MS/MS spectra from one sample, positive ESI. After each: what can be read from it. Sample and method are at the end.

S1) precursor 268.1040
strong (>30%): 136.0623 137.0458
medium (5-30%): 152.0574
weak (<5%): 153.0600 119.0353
Precursor loses C5H8O4 to 136.0623. Assigned ions: 152.0574 C5H6N5O+, 137.0458 C5H5N4O+, 136.0623 C5H6N5+. [M+H]+ of C10H13N5O4, probably Adenosine, Nc1ncnc2c1ncn2C1OC(CO)C(O)C1O. (p = 0.78). Elutes at 0.4 min.
Ranked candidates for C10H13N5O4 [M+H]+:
  Adenosine, Nc1ncnc2c1ncn2C1OC(CO)C(O)C1O (78%)
  not listed (22%)

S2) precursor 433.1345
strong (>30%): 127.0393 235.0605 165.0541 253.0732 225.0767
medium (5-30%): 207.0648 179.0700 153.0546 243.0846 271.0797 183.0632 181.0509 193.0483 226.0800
Precursor loses C6H12O6 to 253.0732. Assigned ions: 235.0605 C12H11O5+, 225.0767 C11H13O5+, 127.0393 C6H7O3+. Ion formula probably C18H25O12+. (p = 0.69). Elutes at 0.5 min.

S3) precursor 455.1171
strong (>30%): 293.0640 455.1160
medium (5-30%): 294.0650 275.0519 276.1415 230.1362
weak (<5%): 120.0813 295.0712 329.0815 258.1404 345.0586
Precursor loses C6H10O5 to 293.0640. C18H24NaO12+; most likely C18H24O12 as [M+Na]+. No structure assigned. This scan alone may not settle the call. (p = 0.72). Elutes at 0.5 min.

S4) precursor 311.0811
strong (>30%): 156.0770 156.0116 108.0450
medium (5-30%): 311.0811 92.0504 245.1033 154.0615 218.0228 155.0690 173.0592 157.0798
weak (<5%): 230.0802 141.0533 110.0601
Assigned ions: 156.0770 C6H10N3O2+, 156.0116 C6H6NO2S+, 108.0450 C6H6NO+, 92.0504 C6H6N+. [M+H]+ of C12H14N4O4S, probably Sulfadimethoxine, COc1cc(NS(=O)(=O)c2ccc(N)cc2)nc(OC)n1. (p = 0.79). Elutes at 4.4 min.
Ranked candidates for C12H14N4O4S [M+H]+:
  Sulfadimethoxine, COc1cc(NS(=O)(=O)c2ccc(N)cc2)nc(OC)n1 (79%)
  sulphamoprine, COc1cc(OC)nc(NS(=O)(=O)c2ccc(N)cc2)n1 (9%)
  Sulfadoxine, COc1ncnc(NS(=O)(=O)c2ccc(N)cc2)c1OC (5%)
  not listed (7%)

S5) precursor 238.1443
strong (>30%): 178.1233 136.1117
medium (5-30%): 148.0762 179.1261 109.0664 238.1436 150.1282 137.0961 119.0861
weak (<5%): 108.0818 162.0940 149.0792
Precursor loses C2H4O2 to 178.1233. Fragment formulas: 178.1233 C11H16NO+, 136.1117 C9H14N+. C13H20NO3+; most likely C13H19NO3 as [M+H]+. No structure assigned. (p = 0.89). Elutes at 5.4 min.

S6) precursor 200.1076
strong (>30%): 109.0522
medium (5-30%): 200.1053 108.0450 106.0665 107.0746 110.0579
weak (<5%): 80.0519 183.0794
Ion formula probably C13H14NO+. This scan alone may not settle the call. (p = 0.67). Elutes at 5.6 min.

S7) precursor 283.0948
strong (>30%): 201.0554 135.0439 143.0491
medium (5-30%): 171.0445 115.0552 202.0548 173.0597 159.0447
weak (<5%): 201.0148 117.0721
By mass alone: 115.0552 C9H7+. Formula candidates: C15H16NaO4+ (76% of fragment height). Elutes at 6.1 min.

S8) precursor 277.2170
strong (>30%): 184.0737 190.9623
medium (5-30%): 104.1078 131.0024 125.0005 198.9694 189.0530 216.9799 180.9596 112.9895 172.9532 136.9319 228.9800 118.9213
No confident match or formula. Elutes at 6.8 min.

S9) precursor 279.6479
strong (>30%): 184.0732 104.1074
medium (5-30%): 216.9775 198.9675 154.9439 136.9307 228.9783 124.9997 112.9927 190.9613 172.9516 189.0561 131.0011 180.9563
Likely inorganic or metal-containing ion. This scan alone may not settle the call. (p = 0.66). Elutes at 6.8 min.

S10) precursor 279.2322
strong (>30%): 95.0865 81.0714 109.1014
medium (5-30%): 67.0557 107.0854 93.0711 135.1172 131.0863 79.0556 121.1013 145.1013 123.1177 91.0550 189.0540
Assigned ions: 109.1014 C8H13+, 107.0854 C8H11+, 95.0865 C7H11+, 93.0711 C7H9+. Likely the lipid FA 18:3 (C18H30O2, [M+H]+). (p = 0.81). Elutes at 7.1 min.

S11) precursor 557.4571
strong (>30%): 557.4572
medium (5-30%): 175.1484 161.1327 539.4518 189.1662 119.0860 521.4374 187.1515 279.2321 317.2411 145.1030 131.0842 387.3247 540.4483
Precursor loses 2 H2O to 521.4374. Ion formula probably C36H61O4+. This scan alone may not settle the call. Elutes at 7.1 min.

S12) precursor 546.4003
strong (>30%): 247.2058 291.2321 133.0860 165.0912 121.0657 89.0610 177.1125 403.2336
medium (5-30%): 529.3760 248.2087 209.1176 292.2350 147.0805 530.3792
Precursor loses NH3 to 529.3760. Fragment formulas: 291.2321 C19H31O2+, 247.2058 C17H27O+, 165.0912 C10H13O2+. Tentatively CCCCCCCCCc1ccc(OCCOCCOCCOCCOCCOCCOCCO)cc1 or a related isomer (C29H52O8, [M+NH4]+). (p = 0.52). Elutes at 7.7 min.
Ranked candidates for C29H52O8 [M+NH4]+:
  CCCCCCCCCc1ccc(OCCOCCOCCOCCOCCOCCOCCO)cc1 (22%)
  CCCCCCC(C)(C)c1ccc(OCCOCCOCCOCCOCCOCCOCCO)cc1 (18%)
  not listed (60%)

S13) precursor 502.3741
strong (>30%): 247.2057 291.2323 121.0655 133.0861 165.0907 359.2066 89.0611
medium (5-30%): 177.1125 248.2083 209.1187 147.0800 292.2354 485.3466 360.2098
Precursor loses NH3 to 485.3466. Main product ions: 359.2066 C18H31O7+, 247.2057 C17H27O+, 165.0907 C10H13O2+, 121.0655 C8H9O+. Tentatively CCCCCCCCCc1ccc(OCCOCCOCCOCCOCCOCCO)cc1 or a related isomer (C27H48O7, [M+NH4]+). (p = 0.51). Elutes at 7.7 min.
Ranked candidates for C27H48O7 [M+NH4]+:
  CCCCCCCCCc1ccc(OCCOCCOCCOCCOCCOCCO)cc1 (37%)
  CCCCCCC(C)(C)c1ccc(OCCOCCOCCOCCOCCOCCO)cc1 (29%)
  CCC(C)CCC(CC)c1ccc(OCCOCCOCCOCCOCCOCCO)cc1 (4%)
  not listed (30%)

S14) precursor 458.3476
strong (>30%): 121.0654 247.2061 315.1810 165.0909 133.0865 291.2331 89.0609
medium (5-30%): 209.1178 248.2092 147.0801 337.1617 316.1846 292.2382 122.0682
Tentatively CCCCCCC(C)(C)c1ccc(OCCOCCOCCOCCOCCO)cc1 or a related isomer (C25H44O6, [M+NH4]+). (p = 0.52). Elutes at 7.7 min.
Ranked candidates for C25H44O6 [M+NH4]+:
  CCCCCCC(C)(C)c1ccc(OCCOCCOCCOCCOCCO)cc1 (43%)
  CCCCCCCCCc1ccc(OCCOCCOCCOCCOCCO)cc1 (11%)
  CCCCCC(C)(CC)c1ccc(OCCOCCOCCOCCOCCO)cc1 (4%)
  CCC(C)CCC(CC)c1ccc(OCCOCCOCCOCCOCCO)cc1 (4%)
  not listed (38%)

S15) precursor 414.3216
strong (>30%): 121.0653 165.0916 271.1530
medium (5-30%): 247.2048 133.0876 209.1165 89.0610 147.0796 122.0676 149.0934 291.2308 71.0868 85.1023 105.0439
Ion formula probably C23H44NO5+. This scan alone may not settle the call. (p = 0.67). Elutes at 7.7 min.

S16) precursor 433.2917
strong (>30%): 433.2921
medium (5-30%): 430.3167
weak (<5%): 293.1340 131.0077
Ion formula probably C24H42NaO5+. Another ion of the same compound would help confirm this. Elutes at 7.9 min.

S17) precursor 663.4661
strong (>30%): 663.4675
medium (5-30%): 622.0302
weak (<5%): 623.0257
Ion formula probably C33H68NaO11+. Another ion of the same compound would help confirm this. Elutes at 8.1 min.

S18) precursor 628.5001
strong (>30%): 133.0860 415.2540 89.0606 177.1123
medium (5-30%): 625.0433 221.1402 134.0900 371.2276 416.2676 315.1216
Assigned ions: 415.2540 C18H39O10+, 133.0860 C6H13O3+, 89.0606 C4H9O2+. C32H70NO10+; most likely C32H66O10 as [M+NH4]+. No structure assigned. (p = 0.75). Elutes at 8.5 min.
Ranked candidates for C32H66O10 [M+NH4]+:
  CCCCCCCCCCCCCCOCCOCCOCCOCCOCCOCCOCCOCCOCCO (28%)
  CCCCCCCCCCCCC(C)OCCOCCOCCOCCOCCOCCOCCOCCOCCO (in silico) (4%)
  not listed (68%)

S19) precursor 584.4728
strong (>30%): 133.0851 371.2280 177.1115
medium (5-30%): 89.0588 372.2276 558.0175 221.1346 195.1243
The ion is C30H66NO9+. This scan alone may not settle the call. Elutes at 8.5 min.

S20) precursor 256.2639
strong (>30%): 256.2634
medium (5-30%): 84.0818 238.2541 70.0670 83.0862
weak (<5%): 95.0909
Precursor loses H2O to 238.2541. Fragments: 238.2541 C16H32N+, 84.0818 C5H10N+, 83.0862 C6H11+. C16H34NO+; most likely C16H33NO as [M+H]+. No structure assigned. (p = 0.83). Elutes at 9.2 min.

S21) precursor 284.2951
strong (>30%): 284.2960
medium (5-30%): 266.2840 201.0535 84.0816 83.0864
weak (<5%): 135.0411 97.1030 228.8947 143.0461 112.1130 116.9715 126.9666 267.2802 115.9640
Precursor loses H2O to 266.2840. Peaks explained: 266.2840 C18H36N+, 84.0816 C5H10N+, 83.0864 C6H11+. C18H38NO+; most likely C18H37NO as [M+H]+. No structure assigned. (p = 0.81). Elutes at 9.8 min.

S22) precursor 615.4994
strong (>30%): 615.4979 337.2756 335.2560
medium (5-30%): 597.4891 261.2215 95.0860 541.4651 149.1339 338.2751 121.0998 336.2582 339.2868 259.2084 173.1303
Precursor loses H2O to 597.4891. Ion formula probably C39H67O5+. This scan alone may not settle the call. (p = 0.87). Elutes at 9.9 min.

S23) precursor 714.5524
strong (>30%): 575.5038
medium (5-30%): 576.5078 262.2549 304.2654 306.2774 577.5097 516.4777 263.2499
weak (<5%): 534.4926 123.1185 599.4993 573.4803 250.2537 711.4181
Peaks explained: 575.5038 C37H67O4+, 534.4926 C34H64NO3+, 516.4777 C34H62NO2+, 304.2654 C20H34NO+, 262.2549 C18H32N+. C40H76NO9+; most likely C40H75NO9 as [M+H]+. No structure assigned. (p = 0.91). Elutes at 10.0 min.

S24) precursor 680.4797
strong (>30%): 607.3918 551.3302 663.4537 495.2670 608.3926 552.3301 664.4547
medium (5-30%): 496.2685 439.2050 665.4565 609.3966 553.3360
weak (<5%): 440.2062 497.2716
Precursor loses NH3 to 663.4537. Assigned ions: 663.4537 C42H64O4P+, 607.3918 C38H56O4P+, 551.3302 C34H48O4P+. Ion formula probably C42H67NO4P+. (p = 0.86). Elutes at 11.8 min.

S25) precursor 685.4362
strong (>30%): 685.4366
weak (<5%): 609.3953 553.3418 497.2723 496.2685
Ion formula probably C42H63NaO4P+. Another ion of the same compound would help confirm this. Elutes at 11.8 min.

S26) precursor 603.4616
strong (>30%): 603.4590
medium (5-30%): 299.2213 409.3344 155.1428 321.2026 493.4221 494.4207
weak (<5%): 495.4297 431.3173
Fragment formulas: 493.4221 C29H58NaO4+, 409.3344 C25H45O4+, 155.1428 C10H19O+. Ion formula probably C35H64NaO6+. Elutes at 11.9 min.

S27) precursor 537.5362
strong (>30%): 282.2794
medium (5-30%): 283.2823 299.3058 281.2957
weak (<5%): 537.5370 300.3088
Peaks explained: 299.3058 C18H39N2O+, 282.2794 C18H36NO+, 281.2957 C18H37N2+. Tentatively N-[2-(hexadecanoylamino)ethyl]hexadecanamide, CCCCCCCCCCCCCCCC(=O)NCCNC(=O)CCCCCCCCCCCCCCC or a related isomer (C34H68N2O2, [M+H]+). (p = 0.68). Elutes at 12.0 min.
Ranked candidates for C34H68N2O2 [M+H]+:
  N-[2-(hexadecanoylamino)ethyl]hexadecanamide, CCCCCCCCCCCCCCCC(=O)NCCNC(=O)CCCCCCCCCCCCCCC (68%)
  not listed (32%)

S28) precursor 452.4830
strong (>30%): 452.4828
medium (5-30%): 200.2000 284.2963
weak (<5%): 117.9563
C30H62NO+; most likely C30H61NO as [M+H]+. No structure assigned. Elutes at 12.2 min.

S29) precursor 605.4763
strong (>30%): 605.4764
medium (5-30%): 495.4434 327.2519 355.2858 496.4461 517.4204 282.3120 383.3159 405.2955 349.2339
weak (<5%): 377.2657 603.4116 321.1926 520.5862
Peaks explained: 495.4434 C31H59O4+, 327.2519 C17H36NaO4+. Ion formula probably C35H66NaO6+. Elutes at 12.5 min.

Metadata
Source given for the study: food metagenome
Acquired on: maXis
Sample: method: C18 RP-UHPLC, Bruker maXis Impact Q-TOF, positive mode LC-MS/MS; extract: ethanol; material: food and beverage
Study: Global Foodomics dataset 3500
